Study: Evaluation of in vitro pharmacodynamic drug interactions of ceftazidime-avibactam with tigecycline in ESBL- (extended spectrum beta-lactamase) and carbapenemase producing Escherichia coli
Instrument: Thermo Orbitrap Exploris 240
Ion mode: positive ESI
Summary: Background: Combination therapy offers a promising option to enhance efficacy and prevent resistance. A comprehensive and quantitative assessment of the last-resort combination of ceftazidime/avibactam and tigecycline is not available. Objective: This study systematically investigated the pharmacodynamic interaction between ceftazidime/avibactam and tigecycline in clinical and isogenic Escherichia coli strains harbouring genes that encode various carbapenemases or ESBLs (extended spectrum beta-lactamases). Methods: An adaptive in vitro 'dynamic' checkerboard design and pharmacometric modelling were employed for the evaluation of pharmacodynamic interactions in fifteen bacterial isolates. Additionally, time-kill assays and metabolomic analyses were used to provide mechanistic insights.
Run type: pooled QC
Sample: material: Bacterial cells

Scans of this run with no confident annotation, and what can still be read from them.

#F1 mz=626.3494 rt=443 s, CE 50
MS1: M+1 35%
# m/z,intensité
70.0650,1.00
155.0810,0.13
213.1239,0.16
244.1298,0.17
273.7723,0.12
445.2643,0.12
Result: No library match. Formula: undetermined. Small ions: 155.0810 C7H11N2O2+, 70.0650 C4H8N+.

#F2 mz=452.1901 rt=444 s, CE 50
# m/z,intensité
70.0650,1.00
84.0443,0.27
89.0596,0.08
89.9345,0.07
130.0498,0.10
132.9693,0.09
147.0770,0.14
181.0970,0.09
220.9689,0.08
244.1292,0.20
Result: [M+K]+ of C18H31N5O6; a weak lead is CC(N)C(=O)NC(C(=O)NCC(=O)N1CCCC1C(=O)NC(C)C(=O)O)C(C)C or something close to it. Likely class: Polypeptides. This ion alone may not settle the call. The spectrum may be mixed.
Fragment ions: m/z 70.0650 C4H8N+; m/z 84.0443 C4H6NO+; m/z 89.0596 C4H9O2+; m/z 130.0498 C5H8NO3+; m/z 147.0770 C5H11N2O3+; m/z 181.0970 C9H13N2O2+; m/z 244.1292 C10H18N3O4+

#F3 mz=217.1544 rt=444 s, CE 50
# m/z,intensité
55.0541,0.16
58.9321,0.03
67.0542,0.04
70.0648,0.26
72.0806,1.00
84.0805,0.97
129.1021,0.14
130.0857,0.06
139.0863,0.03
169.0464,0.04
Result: Likely formula C10H20N2O3 ([M+H]+, ion C10H21N2O3+). The spectrum may be mixed.
Ranked candidates for C10H20N2O3 [M+H]+: Valylvaline, CC(C)C(N)C(=O)NC(C(=O)O)C(C)C: 0.12; none of these: 0.88
Fragment ions: m/z 55.0541 C4H7+ (loss of C6H14N2O3); m/z 67.0542 C5H7+ (loss of C5H14N2O3); m/z 70.0648 C4H8N+ (loss of C6H13NO3); m/z 72.0806 C4H10N+ (loss of C6H11NO3); m/z 84.0805 C5H10N+ (loss of C5H11NO3); m/z 129.1021 C6H13N2O+ (loss of C4H8O2); m/z 130.0857 C6H12NO2+ (loss of C4H9NO)

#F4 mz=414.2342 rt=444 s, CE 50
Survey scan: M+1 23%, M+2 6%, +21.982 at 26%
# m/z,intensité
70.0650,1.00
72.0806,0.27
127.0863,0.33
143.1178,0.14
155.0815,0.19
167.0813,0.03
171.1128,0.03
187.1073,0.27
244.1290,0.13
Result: [M+H]+ of C18H31N5O6; a weak lead is CC(N)C(=O)NC(C(=O)NCC(=O)N1CCCC1C(=O)NC(C)C(=O)O)C(C)C or something close to it.
Ranked candidates for C18H31N5O6 [M+H]+: CC(N)C(=O)NC(C(=O)NCC(=O)N1CCCC1C(=O)NC(C)C(=O)O)C(C)C: 0.39; CC(NC(=O)C1CCCN1C(=O)CNC(=O)C(C)NC(=O)C(N)C(C)C)C(=O)O (in silico): 0.03; none of these: 0.58
Fragment ions: m/z 70.0650 C4H8N+; m/z 72.0806 C4H10N+; m/z 127.0863 C6H11N2O+; m/z 143.1178 C7H15N2O+; m/z 155.0815 C7H11N2O2+; m/z 187.1073 C8H15N2O3+; m/z 244.1290 C10H18N3O4+ (loss of C8H14N2O2)

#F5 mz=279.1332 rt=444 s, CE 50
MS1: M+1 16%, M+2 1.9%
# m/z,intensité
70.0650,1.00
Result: Ion formula probably C14H19N2O4+. Likely class: Carboxylic acids and derivatives.
Ranked candidates for C14H18N2O4 [M+H]+: prolyltyrosine, O=C(O)C(Cc1ccc(O)cc1)NC(=O)C1CCCN1: 0.44; none of these: 0.56
Fragment ions: m/z 70.0650 C4H8N+

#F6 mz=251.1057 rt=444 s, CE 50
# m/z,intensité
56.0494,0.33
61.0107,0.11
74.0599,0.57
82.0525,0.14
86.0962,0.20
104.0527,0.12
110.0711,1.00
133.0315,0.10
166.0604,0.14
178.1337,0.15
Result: Ion formula probably C9H19N2O4S+. Likely class: Carboxylic acids and derivatives. The spectrum may be mixed.
Fragment ions: m/z 56.0494 C3H6N+ (loss of C6H13NO4S); m/z 61.0107 C2H5S+ (loss of C7H14N2O4); m/z 74.0599 C3H8NO+ (loss of C6H11NO3S); m/z 86.0962 C5H12N+ (loss of C4H7NO4S); m/z 104.0527 C4H10NS+ (loss of C5H9NO4); m/z 133.0315 C5H9O2S+ (loss of C4H10N2O2)

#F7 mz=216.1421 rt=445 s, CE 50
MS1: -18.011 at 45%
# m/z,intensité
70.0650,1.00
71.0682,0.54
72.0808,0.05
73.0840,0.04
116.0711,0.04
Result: Likely H-Pro-Val-OH, CC(C)C(NC(=O)C1CCCN1)C(=O)O or a close isomer (C10H18N2O3, [M+H]+). Likely class: Carboxylic acids and derivatives. What was isolated is the M+1 isotope of that ion.

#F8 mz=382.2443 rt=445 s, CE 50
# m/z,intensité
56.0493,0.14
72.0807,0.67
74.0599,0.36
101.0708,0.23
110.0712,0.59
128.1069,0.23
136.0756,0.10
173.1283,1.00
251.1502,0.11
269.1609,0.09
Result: [M+H]+ of C18H31N5O4; a weak lead is CCC(C)C(N)C(=O)NC(Cc1cnc[nH]1)C(=O)NC(CC(C)C)C(=O)O or something close to it. The spectrum may be mixed.
Fragment ions: m/z 56.0493 C3H6N+; m/z 72.0807 C4H10N+; m/z 74.0599 C3H8NO+; m/z 101.0708 C4H9N2O+; m/z 110.0712 C5H8N3+; m/z 128.1069 C7H14NO+; m/z 136.0756 C8H10NO+; m/z 173.1283 C8H17N2O2+; m/z 251.1502 C12H19N4O2+ (loss of C6H13NO2); m/z 269.1609 C12H21N4O3+ (loss of C6H11NO)
